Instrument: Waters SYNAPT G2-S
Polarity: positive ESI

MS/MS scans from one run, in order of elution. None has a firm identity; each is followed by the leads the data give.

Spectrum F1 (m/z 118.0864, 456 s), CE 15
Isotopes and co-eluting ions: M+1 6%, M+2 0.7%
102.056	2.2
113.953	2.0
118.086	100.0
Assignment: Ion formula probably C5H12NO2+. This scan alone may not settle the call.

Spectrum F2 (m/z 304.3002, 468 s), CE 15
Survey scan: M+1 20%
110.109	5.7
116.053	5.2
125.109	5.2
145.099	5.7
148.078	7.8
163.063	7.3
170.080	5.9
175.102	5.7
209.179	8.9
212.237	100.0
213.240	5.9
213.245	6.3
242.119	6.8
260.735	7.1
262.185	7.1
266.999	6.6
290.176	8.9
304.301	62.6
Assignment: [M]+ of C21H38N; a weak lead is Benzododecinium, CCCCCCCCCCCC[N+](C)(C)Cc1ccccc1 or something close to it.
Possible structures for C21H38N [M]+ (probability): Benzododecinium, CCCCCCCCCCCC[N+](C)(C)Cc1ccccc1: 34%; something else: 66%

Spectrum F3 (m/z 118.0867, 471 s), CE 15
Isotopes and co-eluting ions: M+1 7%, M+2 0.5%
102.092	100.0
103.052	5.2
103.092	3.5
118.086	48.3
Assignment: Ion formula probably C5H12NO2+.

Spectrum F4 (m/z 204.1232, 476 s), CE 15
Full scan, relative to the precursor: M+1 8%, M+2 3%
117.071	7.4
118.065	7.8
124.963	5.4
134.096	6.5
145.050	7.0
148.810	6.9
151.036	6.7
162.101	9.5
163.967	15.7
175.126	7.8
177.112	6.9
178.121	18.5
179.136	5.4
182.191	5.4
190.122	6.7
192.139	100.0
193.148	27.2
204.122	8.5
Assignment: Ion formula probably C9H18NO4+. This scan alone may not settle the call. Much of the strong signal is not assigned to this ion.

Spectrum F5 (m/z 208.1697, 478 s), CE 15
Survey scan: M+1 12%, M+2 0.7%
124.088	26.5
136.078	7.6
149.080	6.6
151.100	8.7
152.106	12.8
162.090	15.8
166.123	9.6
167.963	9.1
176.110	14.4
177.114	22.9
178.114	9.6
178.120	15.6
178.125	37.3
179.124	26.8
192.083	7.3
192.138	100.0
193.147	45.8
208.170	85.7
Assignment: Ion formula probably C13H22NO+. This scan alone may not settle the call.
Possible structures for C13H21NO [M+H]+ (probability): 3,6-ditert-butyl-1H-pyridin-2-one, CC(C)(C)c1ccc(C(C)(C)C)c(=O)[nH]1: 11%; something else: 89%

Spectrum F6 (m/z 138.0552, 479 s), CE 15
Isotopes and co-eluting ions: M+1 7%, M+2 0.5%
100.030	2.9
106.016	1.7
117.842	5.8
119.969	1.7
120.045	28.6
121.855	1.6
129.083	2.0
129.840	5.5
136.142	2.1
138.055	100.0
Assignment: Neutral losses: H2O to 120.045. Ion formula probably C7H8NO2+.

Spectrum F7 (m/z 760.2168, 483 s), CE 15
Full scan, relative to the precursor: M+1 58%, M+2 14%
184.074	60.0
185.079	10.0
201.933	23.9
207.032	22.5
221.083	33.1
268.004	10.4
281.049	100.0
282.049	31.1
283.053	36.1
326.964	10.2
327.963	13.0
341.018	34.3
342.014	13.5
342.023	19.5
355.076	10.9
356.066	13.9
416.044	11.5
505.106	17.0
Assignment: Likely siloxane background ion. This scan alone may not settle the call.

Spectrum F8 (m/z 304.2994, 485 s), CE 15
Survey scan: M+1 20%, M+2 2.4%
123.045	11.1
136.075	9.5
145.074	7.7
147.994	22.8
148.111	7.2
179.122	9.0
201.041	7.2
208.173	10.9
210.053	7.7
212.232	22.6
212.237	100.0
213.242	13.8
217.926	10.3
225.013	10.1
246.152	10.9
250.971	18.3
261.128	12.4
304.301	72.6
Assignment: Assigned ions: 212.237 C14H30N+, 148.111 C10H14N+. Ion formula probably C21H38N+.

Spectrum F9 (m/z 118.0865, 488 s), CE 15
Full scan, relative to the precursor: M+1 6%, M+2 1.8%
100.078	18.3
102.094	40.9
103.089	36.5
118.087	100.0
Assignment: Ion formula probably C5H12NO2+.

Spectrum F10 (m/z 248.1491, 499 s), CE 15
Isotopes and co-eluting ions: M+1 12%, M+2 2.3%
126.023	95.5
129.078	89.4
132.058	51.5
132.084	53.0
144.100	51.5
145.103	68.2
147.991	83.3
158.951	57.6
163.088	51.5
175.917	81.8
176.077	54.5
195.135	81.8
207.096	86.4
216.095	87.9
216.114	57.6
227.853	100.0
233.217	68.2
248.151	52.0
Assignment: Ion formula probably C11H22NO5+. This scan alone may not settle the call. Much of the strong signal is not assigned to this ion.

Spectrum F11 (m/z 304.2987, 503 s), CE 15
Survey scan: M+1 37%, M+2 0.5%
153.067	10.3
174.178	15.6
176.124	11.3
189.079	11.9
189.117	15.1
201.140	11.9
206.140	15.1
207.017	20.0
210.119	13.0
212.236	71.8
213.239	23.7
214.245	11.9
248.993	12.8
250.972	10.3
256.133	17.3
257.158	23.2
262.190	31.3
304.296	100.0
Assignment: [M]+ of C21H38N; a weak lead is Benzododecinium, CCCCCCCCCCCC[N+](C)(C)Cc1ccccc1 or something close to it.

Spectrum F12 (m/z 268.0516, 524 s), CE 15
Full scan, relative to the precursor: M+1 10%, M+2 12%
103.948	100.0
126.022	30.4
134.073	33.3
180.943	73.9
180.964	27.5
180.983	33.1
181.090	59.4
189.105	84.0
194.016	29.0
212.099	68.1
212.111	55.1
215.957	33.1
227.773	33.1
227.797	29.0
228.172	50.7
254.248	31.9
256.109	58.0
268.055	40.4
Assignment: Ion formula probably C9H15KN3O2S+. This ion alone may not settle the call. Much of the strong signal is not assigned to this ion.

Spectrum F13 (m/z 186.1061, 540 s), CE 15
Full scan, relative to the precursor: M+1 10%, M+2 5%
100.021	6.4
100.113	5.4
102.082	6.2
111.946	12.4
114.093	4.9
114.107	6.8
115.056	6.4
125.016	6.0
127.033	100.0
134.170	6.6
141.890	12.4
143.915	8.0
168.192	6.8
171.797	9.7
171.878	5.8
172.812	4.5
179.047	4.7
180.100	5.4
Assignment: Neutral losses: C3H9N to 127.033. Ion formula probably C8H16N3S+. May be an in-source fragment.

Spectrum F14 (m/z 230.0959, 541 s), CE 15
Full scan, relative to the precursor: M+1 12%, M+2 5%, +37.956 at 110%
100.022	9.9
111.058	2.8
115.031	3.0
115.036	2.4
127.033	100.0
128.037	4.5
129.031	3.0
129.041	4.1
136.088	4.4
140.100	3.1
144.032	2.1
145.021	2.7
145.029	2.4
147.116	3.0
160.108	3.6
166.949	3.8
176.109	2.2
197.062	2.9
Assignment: Ion formula C9H16N3O2S+; adduct and structure open. This scan alone may not settle the call.

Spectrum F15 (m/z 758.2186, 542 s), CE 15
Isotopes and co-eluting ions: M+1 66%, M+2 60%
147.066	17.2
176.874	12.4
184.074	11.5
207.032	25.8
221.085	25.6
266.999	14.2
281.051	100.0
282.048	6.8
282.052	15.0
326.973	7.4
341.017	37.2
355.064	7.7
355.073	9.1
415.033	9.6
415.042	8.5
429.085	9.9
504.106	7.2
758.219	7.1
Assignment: Likely siloxane background ion.

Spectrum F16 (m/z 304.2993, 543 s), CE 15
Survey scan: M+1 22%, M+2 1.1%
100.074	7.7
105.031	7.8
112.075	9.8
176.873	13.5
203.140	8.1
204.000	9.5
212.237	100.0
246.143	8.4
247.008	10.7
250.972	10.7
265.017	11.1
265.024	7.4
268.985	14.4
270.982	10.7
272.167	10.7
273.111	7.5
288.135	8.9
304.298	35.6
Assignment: [M]+ of C21H38N; a weak lead is Benzododecinium, CCCCCCCCCCCC[N+](C)(C)Cc1ccccc1 or something close to it. Likely class: Benzene and substituted derivatives.
Possible structures for C21H38N [M]+ (probability): Benzododecinium, CCCCCCCCCCCC[N+](C)(C)Cc1ccccc1: 57%; something else: 43%

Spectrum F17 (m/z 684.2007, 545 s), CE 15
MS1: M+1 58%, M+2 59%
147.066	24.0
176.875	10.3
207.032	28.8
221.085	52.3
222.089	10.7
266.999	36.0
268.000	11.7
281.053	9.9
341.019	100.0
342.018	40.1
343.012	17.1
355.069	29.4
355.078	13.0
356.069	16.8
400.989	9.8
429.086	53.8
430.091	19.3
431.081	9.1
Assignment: Likely siloxane background ion.

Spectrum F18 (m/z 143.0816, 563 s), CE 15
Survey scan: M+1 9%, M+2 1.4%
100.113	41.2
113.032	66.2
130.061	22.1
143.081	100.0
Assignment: Ion formula probably C6H11N2O2+. Much of the strong signal is not assigned to this ion.

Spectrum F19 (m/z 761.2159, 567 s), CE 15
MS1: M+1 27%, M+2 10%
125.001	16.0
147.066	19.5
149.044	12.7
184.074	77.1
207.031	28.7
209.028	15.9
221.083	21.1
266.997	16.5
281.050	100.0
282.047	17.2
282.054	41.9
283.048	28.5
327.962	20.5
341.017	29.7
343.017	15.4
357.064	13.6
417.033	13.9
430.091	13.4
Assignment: Likely siloxane background ion. This scan alone may not settle the call.

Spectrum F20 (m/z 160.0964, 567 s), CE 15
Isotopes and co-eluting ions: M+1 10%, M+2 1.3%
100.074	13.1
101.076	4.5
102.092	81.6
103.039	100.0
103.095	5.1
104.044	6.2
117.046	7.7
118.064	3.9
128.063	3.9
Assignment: Main product ions: 103.039 C4H7O3+, 102.092 C5H12NO+. Ion C7H14NO3+, likely [M+H]+ of C7H13NO3; structure open.

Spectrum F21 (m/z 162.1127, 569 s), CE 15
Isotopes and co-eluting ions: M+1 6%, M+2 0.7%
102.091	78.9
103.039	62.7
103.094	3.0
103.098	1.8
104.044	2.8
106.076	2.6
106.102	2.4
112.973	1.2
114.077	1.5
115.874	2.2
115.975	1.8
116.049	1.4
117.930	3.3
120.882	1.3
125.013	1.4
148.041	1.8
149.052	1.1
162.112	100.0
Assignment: Neutral losses: C3H9N to 103.039. Ion formula C7H16NO3+; adduct and structure open. This scan alone may not settle the call.

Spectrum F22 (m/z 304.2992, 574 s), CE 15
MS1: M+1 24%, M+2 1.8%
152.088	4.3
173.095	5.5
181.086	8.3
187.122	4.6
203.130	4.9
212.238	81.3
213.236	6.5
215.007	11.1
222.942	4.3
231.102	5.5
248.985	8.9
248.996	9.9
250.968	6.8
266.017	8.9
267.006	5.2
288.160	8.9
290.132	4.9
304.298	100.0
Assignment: [M]+ of C21H38N; a weak lead is Benzododecinium, CCCCCCCCCCCC[N+](C)(C)Cc1ccccc1 or something close to it. Likely class: Benzene and substituted derivatives.
Possible structures for C21H38N [M]+ (probability): Benzododecinium, CCCCCCCCCCCC[N+](C)(C)Cc1ccccc1: 43%; something else: 57%

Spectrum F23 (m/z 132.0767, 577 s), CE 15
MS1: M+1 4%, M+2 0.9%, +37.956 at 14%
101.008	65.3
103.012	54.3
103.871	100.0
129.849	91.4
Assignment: Ion formula probably C4H10N3O2+. Much of the strong signal is not assigned to this ion.

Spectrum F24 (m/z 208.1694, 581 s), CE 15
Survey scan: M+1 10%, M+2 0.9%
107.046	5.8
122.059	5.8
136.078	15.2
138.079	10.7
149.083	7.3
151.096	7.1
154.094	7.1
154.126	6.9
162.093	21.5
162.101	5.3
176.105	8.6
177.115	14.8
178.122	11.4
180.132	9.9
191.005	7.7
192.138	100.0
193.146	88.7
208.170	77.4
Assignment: Ion formula probably C13H22NO+. This scan alone may not settle the call.

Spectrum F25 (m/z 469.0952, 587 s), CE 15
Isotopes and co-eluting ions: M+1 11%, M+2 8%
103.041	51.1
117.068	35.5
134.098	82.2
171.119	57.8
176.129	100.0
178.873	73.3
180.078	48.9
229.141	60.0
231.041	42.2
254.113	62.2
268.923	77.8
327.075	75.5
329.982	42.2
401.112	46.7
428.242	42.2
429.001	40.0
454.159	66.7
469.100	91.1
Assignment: Likely inorganic or metal-containing ion. This scan alone may not settle the call.
